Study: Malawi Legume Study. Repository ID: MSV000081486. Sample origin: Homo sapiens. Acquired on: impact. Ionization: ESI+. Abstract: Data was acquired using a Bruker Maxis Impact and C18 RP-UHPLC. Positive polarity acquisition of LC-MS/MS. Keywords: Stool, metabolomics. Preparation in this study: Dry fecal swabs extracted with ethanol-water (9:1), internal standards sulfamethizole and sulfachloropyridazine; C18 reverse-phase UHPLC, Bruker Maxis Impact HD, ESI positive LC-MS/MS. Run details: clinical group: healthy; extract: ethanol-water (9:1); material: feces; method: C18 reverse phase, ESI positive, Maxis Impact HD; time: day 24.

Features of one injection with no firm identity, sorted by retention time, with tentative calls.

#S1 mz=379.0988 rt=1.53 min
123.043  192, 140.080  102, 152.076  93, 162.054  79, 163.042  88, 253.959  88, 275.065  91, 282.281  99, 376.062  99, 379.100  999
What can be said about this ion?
Ion formula probably C16H20NaO9+. Another ion of the same compound would help confirm this.

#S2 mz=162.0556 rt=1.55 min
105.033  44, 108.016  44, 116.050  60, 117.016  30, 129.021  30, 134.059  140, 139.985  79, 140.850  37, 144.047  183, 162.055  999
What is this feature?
Composition C9H8NO2+; not identified further. A better scan would help confirm this.

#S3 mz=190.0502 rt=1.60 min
116.039  35, 134.058  57, 144.025  41, 144.044  106 "C9H6NO+", 144.104  46, 162.056  999 "C9H8NO2+", 163.061  100, 167.979  40, 190.053  145
Annotation?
Tentatively Kynurenic acid, O=C(O)c1cc(=O)c2ccccc2[nH]1 (C10H7NO3, [M+H]+). A better scan would help confirm this.
Candidates for C10H7NO3 [M+H]+, with the chance of each: 54% Kynurenic acid, O=C(O)c1cc(=O)c2ccccc2[nH]1; 10% 8-hydroxy-2-quinolinecarboxylic acid, O=C(O)c1ccc2cccc(O)c2n1; 36% not listed

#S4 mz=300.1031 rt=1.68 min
108.046  87 "C6H6NO+", 134.060  369 "C8H8NO+", 150.055  109 "C8H8NO2+", 162.063  263, 198.023  999 "C8H8NO3S+", 199.028  104, 238.031  61, 256.078  199 "C10H14N3O3S+", 298.087  107, 300.101  714 "C12H18N3O4S+ precursor"
What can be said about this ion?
Ion C12H18N3O4S+, likely [M+H]+ of C12H17N3O4S; structure open. Class: Benzene and substituted derivatives.

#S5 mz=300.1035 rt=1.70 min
108.035  109, 134.059  208 "C8H8NO+", 150.053  186 "C3H8N3O4+", 162.065  162, 198.023  999 "C8H8NO3S+", 199.029  220, 256.077  121 "C10H14N3O3S+", 257.087  77, 298.089  112, 300.104  751 "C12H18N3O4S+ precursor"
What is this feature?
Ion C12H18N3O4S+, likely [M+H]+ of C12H17N3O4S; structure open. A better scan would help confirm this.

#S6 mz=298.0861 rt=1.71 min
101.072  134 "C4H9N2O+", 108.044  170 "C6H6NO+", 134.060  607 "C8H8NO+", 135.065  75, 150.058  95 "C5H12NO2S+", 162.065  80 "C8H8N3O+", 198.022  999 "C8H8NO3S+", 199.017  76 "C7H7N2O3S+", 256.073  101, 298.085  903 "C12H16N3O4S+ precursor"
What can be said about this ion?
Ion C12H16N3O4S+, likely [M+H]+ of C12H15N3O4S; structure open. Class: Benzene and substituted derivatives.

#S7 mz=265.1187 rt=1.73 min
91.041  74, 102.058  89, 109.102  77 "C8H13+", 129.068  209 "C5H9N2O2+", 130.050  999 "C5H8NO3+", 137.061  97 "C8H9O2+", 147.035  92, 147.068  74, 187.180  74, 244.074  92
What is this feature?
Tentatively Phenylacetylglutamine, NC(=O)CCC(NC(=O)Cc1ccccc1)C(=O)O or a related isomer (C13H16N2O4, [M+H]+). Class: Carboxylic acids and derivatives.
Candidates for C13H16N2O4 [M+H]+, with the chance of each: 34% Phenylacetylglutamine, NC(=O)CCC(NC(=O)Cc1ccccc1)C(=O)O; 66% not listed

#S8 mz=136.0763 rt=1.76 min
89.024  49, 97.026  44, 105.033  265 "C7H5O+", 128.987  31, 136.075  999 "C8H10NO+ precursor"
Which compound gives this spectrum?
Ion formula probably C8H10NO+.

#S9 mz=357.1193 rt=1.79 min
123.044  361 "C7H7O2+", 124.048  62, 137.063  37, 139.042  54, 157.047  101, 165.055  999 "C9H9O3+", 166.058  87, 175.060  44 "C7H11O5+", 244.990  60, 337.211  33
What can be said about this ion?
Ion C16H21O9+, likely [M+H]+ of C16H20O9; structure open. A better scan would help confirm this.
Candidates for C16H20O9 [M+H]+, with the chance of each: 15% O=C(CCc1ccc(O)c(O)c1)OC1CC(O)(C(=O)O)CC(O)C1O; 85% not listed

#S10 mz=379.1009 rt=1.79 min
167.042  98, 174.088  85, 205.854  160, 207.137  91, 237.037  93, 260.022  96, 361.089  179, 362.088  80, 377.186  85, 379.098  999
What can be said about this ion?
Composition C16H20NaO9+; not identified further. Another ion of the same compound would help confirm this.

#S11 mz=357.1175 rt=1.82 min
99.986  50, 111.048  104, 123.045  635 "C7H7O2+", 139.041  61 "C7H7O3+", 147.062  50, 151.044  63, 165.054  999 "C9H9O3+", 213.139  53, 291.969  60, 339.113  101
What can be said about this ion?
Ion C16H21O9+, likely [M+H]+ of C16H20O9; structure open. A better scan would help confirm this.
Candidates for C16H20O9 [M+H]+, with the chance of each: 15% O=C(CCc1ccc(O)c(O)c1)OC1CC(O)(C(=O)O)CC(O)C1O; 85% not listed

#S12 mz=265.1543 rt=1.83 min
138.027  130, 145.029  216 "C9H5O2+", 177.054  999 "C10H9O3+", 184.044  107, 191.031  113, 195.052  119, 242.057  136, 245.939  130, 253.060  101, 265.157  619 "C14H21N2O3+ precursor"
What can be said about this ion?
Ion formula probably C14H21N2O3+.
Candidates for C14H20N2O3 [M+H]+, with the chance of each: 23% Feruloylputrescine, COc1cc(C=CC(=O)NCCCCN)ccc1O; 9% COc1ccc(C=CC(=O)NCCCCN)cc1O; 68% not listed

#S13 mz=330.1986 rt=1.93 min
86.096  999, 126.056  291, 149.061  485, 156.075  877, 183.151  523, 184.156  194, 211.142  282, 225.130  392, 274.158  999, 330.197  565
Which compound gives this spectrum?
By mass alone: 86.096 C5H12N+. No formula scored well. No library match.

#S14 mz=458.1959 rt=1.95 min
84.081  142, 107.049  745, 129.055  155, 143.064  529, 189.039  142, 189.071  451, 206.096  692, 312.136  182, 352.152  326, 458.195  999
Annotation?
Mass differences fit C6H10O4 to 312.136. By mass alone: 84.081 C5H10N+. No formula scored well. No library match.

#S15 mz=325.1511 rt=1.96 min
164.049  104, 179.082  84 "C9H11N2O2+", 181.087  335 "C10H13O3+", 182.090  259, 217.094  101 "C7H13N4O4+", 233.063  96, 250.070  91 "C12H12NO5+", 257.017  94, 302.060  86, 325.153  999 "C14H21N4O5+ precursor"
Identity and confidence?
Ion formula probably C14H21N4O5+. A better scan would help confirm this.

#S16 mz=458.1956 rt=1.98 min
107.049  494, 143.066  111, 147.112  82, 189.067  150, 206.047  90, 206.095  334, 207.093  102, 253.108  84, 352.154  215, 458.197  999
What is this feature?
By mass alone: 147.112 C6H15N2O2+. No formula scored well. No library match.

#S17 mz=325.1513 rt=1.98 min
121.065  47 "C8H9O+", 127.063  48 "C4H7N4O+", 143.056  149 "C4H7N4O2+", 148.051  96 "C7H6N3O+", 151.041  55, 181.087  999 "C10H13O3+", 221.088  87 "C6H13N4O5+", 227.113  50 "C9H15N4O3+", 230.978  56, 325.151  983 "C14H21N4O5+ precursor"
Annotation?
Ion formula probably C14H21N4O5+. A better scan would help confirm this.

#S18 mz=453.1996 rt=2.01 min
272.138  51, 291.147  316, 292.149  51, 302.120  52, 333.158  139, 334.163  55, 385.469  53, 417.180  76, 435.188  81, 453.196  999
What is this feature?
Mass differences fit H2O to 435.188, 2 H2O to 417.180, C6H10O5 to 291.147. No formula scored well. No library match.

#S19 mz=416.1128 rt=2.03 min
118.070  95 "C5H12NS+", 135.069  268, 169.060  90 "C7H9N2O3+", 206.092  109 "C10H12N3O2+", 254.060  999 "C10H12N3O3S+", 254.099  119, 255.063  151, 256.055  180, 257.151  95, 296.069  291
Which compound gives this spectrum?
Ion formula probably C16H22N3O8S+.
Candidates for C16H21N3O8S [M+H]+, with the chance of each: 40% Cc1cc(NS(=O)(=O)c2ccc(NC3OC(CO)C(O)C(O)C3O)cc2)no1; 60% not listed

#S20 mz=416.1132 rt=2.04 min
106.065  137 "C7H8N+", 135.070  301, 254.061  999 "C10H12N3O3S+ (*Nc1ccc(S(=O)(=O)Nc2cc(C)on2)cc1)", 254.100  122, 255.066  111, 256.068  102, 296.067  160 "C15H10N3O4+", 318.066  171 "C12H16NO7S+ (*S(=O)(=O)c1ccc(NC2OC(CO)C(O)C(O)C2O)cc1)", 320.067  129, 336.073  168
What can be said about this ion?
[M+H]+ of C16H21N3O8S, probably Cc1cc(NS(=O)(=O)c2ccc(NC3OC(CO)C(O)C(O)C3O)cc2)no1.
Candidates for C16H21N3O8S [M+H]+, with the chance of each: 73% Cc1cc(NS(=O)(=O)c2ccc(NC3OC(CO)C(O)C(O)C3O)cc2)no1; 27% not listed

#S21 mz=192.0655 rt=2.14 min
118.066  54 "C8H8N+", 128.049  109 "C9H6N+", 146.023  36, 146.060  999 "C9H8NO+", 147.062  109, 174.055  262 "C10H8NO2+", 192.066  257 "C10H10NO3+ precursor"
Annotation?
[M+H]+ of C10H9NO3, probably (2-oxo-2,3-dihydro-1H-indol-3-yl)acetic acid, O=C(O)CC1C(O)=Nc2ccccc21. Class: Indoles and derivatives.
Candidates for C10H9NO3 [M+H]+, with the chance of each: 77% (2-oxo-2,3-dihydro-1H-indol-3-yl)acetic acid, O=C(O)CC1C(O)=Nc2ccccc21; 3% 4-hydroxy-1,2-dihydroquinoline-2-carboxylic acid, O=C(O)C1C=C(O)c2ccccc2N1; 20% not listed

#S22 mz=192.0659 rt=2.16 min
128.050  122 "C9H6N+", 132.043  53 "C8H6NO+ (*C1C(O)=Nc2ccccc21)", 146.060  999 "C9H8NO+", 147.064  81, 174.056  318 "C10H8NO2+", 175.056  31, 192.065  189 "C10H10NO3+ precursor"
Annotation?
[M+H]+ of C10H9NO3, probably (2-oxo-2,3-dihydro-1H-indol-3-yl)acetic acid, O=C(O)CC1C(O)=Nc2ccccc21. Class: Indoles and derivatives.
Candidates for C10H9NO3 [M+H]+, with the chance of each: 78% (2-oxo-2,3-dihydro-1H-indol-3-yl)acetic acid, O=C(O)CC1C(O)=Nc2ccccc21; 3% 4-hydroxy-1,2-dihydroquinoline-2-carboxylic acid, O=C(O)C1C=C(O)c2ccccc2N1; 19% not listed

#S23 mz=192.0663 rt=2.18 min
128.050  85 "C9H6N+", 146.061  999 "C9H8NO+", 147.064  69, 174.055  389 "C10H8NO2+", 192.066  256 "C10H10NO3+ precursor"
Best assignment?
[M+H]+ of C10H9NO3, probably (2-oxo-2,3-dihydro-1H-indol-3-yl)acetic acid, O=C(O)CC1C(O)=Nc2ccccc21. Class: Indoles and derivatives.
Candidates for C10H9NO3 [M+H]+, with the chance of each: 78% (2-oxo-2,3-dihydro-1H-indol-3-yl)acetic acid, O=C(O)CC1C(O)=Nc2ccccc21; 3% 4-hydroxy-1,2-dihydroquinoline-2-carboxylic acid, O=C(O)C1C=C(O)c2ccccc2N1; 19% not listed

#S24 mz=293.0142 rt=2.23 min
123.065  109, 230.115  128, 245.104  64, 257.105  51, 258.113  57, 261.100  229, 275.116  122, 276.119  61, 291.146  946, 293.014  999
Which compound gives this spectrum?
Ion formula probably C9H10N4NaO2S2+. A better scan would help confirm this. Some main peaks are unassigned, so the spectrum may be mixed.

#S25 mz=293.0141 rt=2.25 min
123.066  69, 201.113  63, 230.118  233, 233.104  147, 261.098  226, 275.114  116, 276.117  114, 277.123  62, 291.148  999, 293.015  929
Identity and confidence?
Ion formula probably C9H10N4NaO2S2+. A better scan would help confirm this. Some main peaks are unassigned, so the spectrum may be mixed.

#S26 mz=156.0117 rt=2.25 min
86.096  89, 92.050  999 "C6H6N+ (*c1ccc(N)cc1)", 108.047  642, 109.020  52, 110.047  80, 115.951  61, 120.051  77, 128.988  160, 156.011  519 "C6H6NO2S+ precursor"
Best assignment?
[M+H-H2O]+ of C6H7NO3S, probably Sulfanilic acid, Nc1ccc(S(=O)(=O)O)cc1. A better scan would help confirm this.
Candidates for C6H7NO3S [M+H-H2O]+, with the chance of each: 80% Sulfanilic acid, Nc1ccc(S(=O)(=O)O)cc1; 20% not listed

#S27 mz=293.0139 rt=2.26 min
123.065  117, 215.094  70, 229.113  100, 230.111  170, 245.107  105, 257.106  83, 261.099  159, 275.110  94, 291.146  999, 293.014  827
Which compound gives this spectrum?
Ion formula probably C9H10N4NaO2S2+. A better scan would help confirm this. Some main peaks are unassigned, so the spectrum may be mixed.

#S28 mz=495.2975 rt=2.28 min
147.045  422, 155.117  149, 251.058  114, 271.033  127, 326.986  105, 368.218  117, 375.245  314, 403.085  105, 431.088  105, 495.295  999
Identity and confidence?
Composition C28H39N4O4+; not identified further. A better scan would help confirm this.

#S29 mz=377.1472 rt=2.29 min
172.088  184 "C10H10N3+", 181.102  62 "C14H13+", 216.077  97 "C11H10N3O2+", 243.086  500, 244.089  159, 304.108  71, 324.998  67, 348.104  73, 359.130  90, 377.147  999 "C17H21N4O6+ precursor"
What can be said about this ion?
Tentatively Riboflavin, Cc1cc2nc3c(=O)[nH]c(=O)nc-3n(CC(O)C(O)C(O)CO)c2cc1C (C17H20N4O6, [M+H]+). Class: Pteridines and derivatives.
Candidates for C17H20N4O6 [M+H]+, with the chance of each: 58% Riboflavin, Cc1cc2nc3c(=O)[nH]c(=O)nc-3n(CC(O)C(O)C(O)CO)c2cc1C; 7% Cc1ccc2c(nc3c(=O)[nH]c(=O)nc-3n2CC(O)C(O)C(O)CO)c1C; 3% Cc1cc2nc3[nH]c(=O)n(CC(O)C(O)C(O)CO)c(=O)c3nc2cc1C; 32% not listed

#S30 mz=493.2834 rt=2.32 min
98.095  221 "C6H12N+", 147.043  288 "C9H7O2+", 204.102  316 "C12H14NO2+", 214.191  140 "C11H24N3O+", 251.072  166 "C16H11O3+", 265.090  171, 275.179  219 "C21H23+", 360.230  178, 375.237  140, 493.283  999 "C28H37N4O4+ precursor"
Best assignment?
Ion C28H37N4O4+, likely [M+H]+ of C28H36N4O4; structure open. A better scan would help confirm this.
Candidates for C28H36N4O4 [M+H]+, with the chance of each: 22% O=C1C2c3cc(ccc3OC2c2ccc(O)cc2)C2CC(O)=NCCCN1CCCCNCCCN2; 12% O=C1CC2NCCCNCCCCN(CCCN1)C(=O)C=Cc1ccc(O)c(c1)Oc1ccc2cc1; 12% O=C1CC2NCCCNCCCCN(CCCN1)C(=O)C1c3c(cccc32)OC1c1ccc(O)cc1; 54% not listed

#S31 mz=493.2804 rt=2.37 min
119.048  59, 120.055  86 "C6H6N3+", 146.035  63 "C7H4N3O+", 226.154  55 "C11H20N3O2+", 251.074  83, 265.086  100 "C17H13O3+", 280.095  69 "C17H14NO3+", 322.148  60 "C20H20NO3+", 365.146  74, 493.282  999 "C28H37N4O4+ precursor"
Annotation?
Ion C28H37N4O4+, likely [M+H]+ of C28H36N4O4; structure open. A better scan would help confirm this.
Candidates for C28H36N4O4 [M+H]+, with the chance of each: 22% O=C1C2c3cc(ccc3OC2c2ccc(O)cc2)C2CC(O)=NCCCN1CCCCNCCCN2; 12% O=C1CC2NCCCNCCCCN(CCCN1)C(=O)C=Cc1ccc(O)c(c1)Oc1ccc2cc1; 12% O=C1CC2NCCCNCCCCN(CCCN1)C(=O)C1c3c(cccc32)OC1c1ccc(O)cc1; 54% not listed

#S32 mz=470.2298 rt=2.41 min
161.059  112, 163.039  578 "C9H7O3+", 164.044  163, 181.084  107 "C5H13N2O5+", 220.097  508 "C12H14NO3+", 233.071  135 "C15H9N2O+", 253.041  121, 308.194  191, 404.995  112, 470.230  999 "C25H32N3O6+ precursor"
Identity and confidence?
Tentatively Di-caffeoyl-spermidine, O=C(C=Cc1ccc(O)c(O)c1)NCCCCNCCCNC(=O)C=Cc1ccc(O)c(O)c1 or a related isomer (C25H31N3O6, [M+H]+).
Candidates for C25H31N3O6 [M+H]+, with the chance of each: 8% NCCCCN(CCCNC(=O)C=Cc1ccc(O)c(O)c1)C(=O)C=Cc1ccc(O)c(O)c1; 6% Di-caffeoyl-spermidine, O=C(C=Cc1ccc(O)c(O)c1)NCCCCNCCCNC(=O)C=Cc1ccc(O)c(O)c1; 86% not listed

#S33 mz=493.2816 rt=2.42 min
155.120  66, 214.192  37 "C11H24N3O+", 229.203  55 "C11H25N4O+", 251.071  49 "C16H11O3+", 252.069  36, 265.088  233 "C17H13O3+", 266.087  74, 271.047  33 "C12H7N4O4+", 464.258  33 "C27H34N3O4+", 493.282  999 "C28H37N4O4+ precursor"
What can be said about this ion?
Tentatively O=C1CC2NCCCNCCCCN(CCCN1)C(=O)C1c3c(cccc32)OC1c1ccc(O)cc1 or a related isomer (C28H36N4O4, [M+H]+).
Candidates for C28H36N4O4 [M+H]+, with the chance of each: 27% O=C1C2c3cc(ccc3OC2c2ccc(O)cc2)C2CC(O)=NCCCN1CCCCNCCCN2; 15% O=C1CC2NCCCNCCCCN(CCCN1)C(=O)C=Cc1ccc(O)c(c1)Oc1ccc2cc1; 14% O=C1CC2NCCCNCCCCN(CCCN1)C(=O)C1c3c(cccc32)OC1c1ccc(O)cc1; 44% not listed

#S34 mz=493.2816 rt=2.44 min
119.049  25 "C8H7O+", 155.118  49 "C8H15N2O+", 214.194  18, 229.201  27 "C11H25N4O+", 251.072  49 "C16H11O3+", 265.087  162 "C17H13O3+", 266.090  22, 464.260  27 "C27H34N3O4+", 465.255  25 "C26H33N4O4+", 493.281  999 "C28H37N4O4+ precursor"
Best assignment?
Tentatively O=C1CC2NCCCNCCCCN(CCCN1)C(=O)C1c3c(cccc32)OC1c1ccc(O)cc1 or a related isomer (C28H36N4O4, [M+H]+).
Candidates for C28H36N4O4 [M+H]+, with the chance of each: 27% O=C1C2c3cc(ccc3OC2c2ccc(O)cc2)C2CC(O)=NCCCN1CCCCNCCCN2; 15% O=C1CC2NCCCNCCCCN(CCCN1)C(=O)C=Cc1ccc(O)c(c1)Oc1ccc2cc1; 14% O=C1CC2NCCCNCCCCN(CCCN1)C(=O)C1c3c(cccc32)OC1c1ccc(O)cc1; 44% not listed
